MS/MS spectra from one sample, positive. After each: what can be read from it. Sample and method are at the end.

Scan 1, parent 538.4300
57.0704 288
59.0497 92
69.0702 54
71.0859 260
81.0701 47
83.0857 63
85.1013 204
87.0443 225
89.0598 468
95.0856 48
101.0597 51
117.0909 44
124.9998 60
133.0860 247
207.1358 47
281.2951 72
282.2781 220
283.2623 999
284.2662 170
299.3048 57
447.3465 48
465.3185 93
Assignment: Best ion formula, uncertain: C28H60NO8+. A better scan would help confirm this. Confidence 0.88. tR 5.3 min.
Peak assignments: 57.0704 C4H9+; 59.0497 C3H7O+; 69.0702 C5H9+; 71.0859 C5H11+; 81.0701 C6H9+; 83.0857 C6H11+; 85.1013 C6H13+; 87.0443 C4H7O2+; 95.0856 C7H11+; 101.0597 C5H9O2+; 117.0909 C6H13O2+; 282.2781 C18H36NO+; 283.2623 C18H35O2+

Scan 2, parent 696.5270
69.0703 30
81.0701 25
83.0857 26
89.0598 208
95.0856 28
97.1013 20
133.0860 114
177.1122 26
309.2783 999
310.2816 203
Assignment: Tentatively CCCCCCCCC=CCCCCCCCC(=O)OCCOCCOCCOCCOCCOCCOCCOCCOCCO or a related isomer (C36H70O11, [M+NH4]+). Likely class: Fatty Acyls. Confidence 0.65. tR 5.3 min.
Candidates for C36H70O11 [M+NH4]+, with the chance of each: CCCCCCCCC=CCCCCCCCC(=O)OCCOCCOCCOCCOCCOCCOCCOCCOCCO 65%; other 35%
Peak assignments: 89.0598 C4H9O2+; 133.0860 C6H13O3+; 309.2783 C20H37O2+

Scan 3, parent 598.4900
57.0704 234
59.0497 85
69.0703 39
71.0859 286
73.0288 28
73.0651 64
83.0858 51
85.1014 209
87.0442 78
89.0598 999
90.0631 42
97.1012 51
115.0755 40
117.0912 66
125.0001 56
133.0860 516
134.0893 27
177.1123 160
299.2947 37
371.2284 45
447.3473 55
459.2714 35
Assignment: Tentatively CCCCCCCCCCCCCCCOCCOCCOCCOCCOCCOCCOCCOCCO or a related isomer (C31H64O9, [M+NH4]+). Likely class: Organooxygen compounds. Confidence 0.63. tR 5.3 min.
Candidates for C31H64O9 [M+NH4]+, with the chance of each: CCCCCCCCCCCCCCCOCCOCCOCCOCCOCCOCCOCCOCCO 63%; other 37%
Peak assignments: 57.0704 C4H9+; 59.0497 C3H7O+; 71.0859 C5H11+; 73.0651 C4H9O+; 83.0858 C6H11+; 85.1014 C6H13+; 87.0442 C4H7O2+; 97.1012 C7H13+; 115.0755 C6H11O2+; 117.0912 C6H13O2+; 371.2284 C16H35O9+

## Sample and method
Instrument: Q Exactive
Run type: medium control
Method: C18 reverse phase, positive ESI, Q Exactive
Extract: ethanol-water (9:1)
Keywords: SEED, untargeted metabolomics, fecal
